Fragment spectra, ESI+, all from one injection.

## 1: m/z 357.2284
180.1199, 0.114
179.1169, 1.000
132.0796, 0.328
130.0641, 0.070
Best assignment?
The ion at 179.1169 would be the monomer if this is a proton-bound dimer. Eluted at 0.3 min.

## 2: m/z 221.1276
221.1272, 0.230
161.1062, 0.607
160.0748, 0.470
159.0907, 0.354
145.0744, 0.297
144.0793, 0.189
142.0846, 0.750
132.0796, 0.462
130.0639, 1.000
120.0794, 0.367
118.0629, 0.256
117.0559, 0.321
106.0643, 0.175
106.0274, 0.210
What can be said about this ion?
Fragment formulas: 160.0748 C10H10NO+, 145.0744 C9H9N2+, 142.0846 C7H12NO2+, 120.0794 C8H10N+, 106.0643 C7H8N+, 106.0274 C6H4NO+. Likely 2-methoxy-1-(2-pyridin-3-ylpyrrolidin-1-yl)ethanone, COCC(=O)N1CCCC1c1cccnc1 (C12H16N2O2, [M+H]+). Eluted at 0.3 min.
Structure candidates for C12H16N2O2 [M+H]+, most likely first: 2-methoxy-1-(2-pyridin-3-ylpyrrolidin-1-yl)ethanone, COCC(=O)N1CCCC1c1cccnc1: 72%; not listed: 28%

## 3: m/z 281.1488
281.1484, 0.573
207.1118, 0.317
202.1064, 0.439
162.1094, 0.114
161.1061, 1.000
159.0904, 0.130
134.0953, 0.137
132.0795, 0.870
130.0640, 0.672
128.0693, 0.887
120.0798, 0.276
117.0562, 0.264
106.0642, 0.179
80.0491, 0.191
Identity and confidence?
Tentative formulas, best first: C14H21N2O4+, score 0.66. If right, neutral C14H20N2O4, [M+H]+. Under C14H21N2O4+: assigned ions: 207.1118 C11H15N2O2+, 202.1064 C9H16NO4+, 128.0693 C6H10NO2+, 120.0798 C8H10N+, 106.0642 C7H8N+, 80.0491 C5H6N+. Eluted at 0.4 min.

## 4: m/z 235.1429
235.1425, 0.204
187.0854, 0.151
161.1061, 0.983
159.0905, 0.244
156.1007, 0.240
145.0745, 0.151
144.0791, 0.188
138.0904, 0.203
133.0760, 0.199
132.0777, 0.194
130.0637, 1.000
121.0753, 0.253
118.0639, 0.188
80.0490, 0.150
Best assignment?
Fragments: 156.1007 C8H14NO2+, 138.0904 C8H12NO+, 121.0753 C7H9N2+. Ion formula probably C13H19N2O2+. Eluted at 0.4 min.

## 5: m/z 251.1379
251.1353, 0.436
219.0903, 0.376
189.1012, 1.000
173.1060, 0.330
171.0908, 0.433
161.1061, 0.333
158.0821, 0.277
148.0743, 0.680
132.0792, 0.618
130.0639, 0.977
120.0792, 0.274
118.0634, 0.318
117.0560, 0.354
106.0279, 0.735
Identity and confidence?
Fragments: 189.1012 C11H13N2O+, 106.0279 C6H4NO+. Ion formula probably C13H19N2O3+. Eluted at 0.4 min.

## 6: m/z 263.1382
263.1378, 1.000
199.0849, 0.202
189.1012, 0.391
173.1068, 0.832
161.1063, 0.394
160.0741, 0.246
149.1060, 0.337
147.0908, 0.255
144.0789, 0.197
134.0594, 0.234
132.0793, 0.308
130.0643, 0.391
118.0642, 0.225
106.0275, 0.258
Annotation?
Small ions: 149.1060 C9H13N2+, 147.0908 C9H11N2+, 118.0642 C8H8N+. Eluted at 0.4 min.

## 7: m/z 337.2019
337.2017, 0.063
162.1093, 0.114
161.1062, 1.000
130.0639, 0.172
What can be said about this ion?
Tentative formulas, best first: C19H30ClN2O+, score 0.32. Eluted at 0.4 min.

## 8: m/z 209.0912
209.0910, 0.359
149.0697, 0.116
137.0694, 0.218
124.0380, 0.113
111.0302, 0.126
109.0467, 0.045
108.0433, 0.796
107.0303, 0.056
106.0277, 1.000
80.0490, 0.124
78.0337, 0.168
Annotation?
Fragments: 149.0697 C8H9N2O+, 137.0694 C7H9N2O+, 108.0433 C6H6NO+, 106.0277 C6H4NO+, 80.0490 C5H6N+, 78.0337 C5H4N+. Likely 3-[methyl(pyridine-3-carbonyl)amino]propanoic acid, CN(CCC(=O)O)C(=O)c1cccnc1 (C10H12N2O3, [M+H]+). Eluted at 0.4 min.
Structure candidates for C10H12N2O3 [M+H]+, most likely first: 3-[methyl(pyridine-3-carbonyl)amino]propanoic acid, CN(CCC(=O)O)C(=O)c1cccnc1: 74%; not listed: 26%

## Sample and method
Sample origin: Mus musculus
Mass spectrometer: maXis
Study design: Untargeted LC-MS/MS metabolomics of mouse samples in a study of e-cigarette vapor exposure.
This injection: extract: methanol; method: C18 reversed-phase UHPLC, positive mode, maXis Impact
Project: SEED - - E-cig
Repository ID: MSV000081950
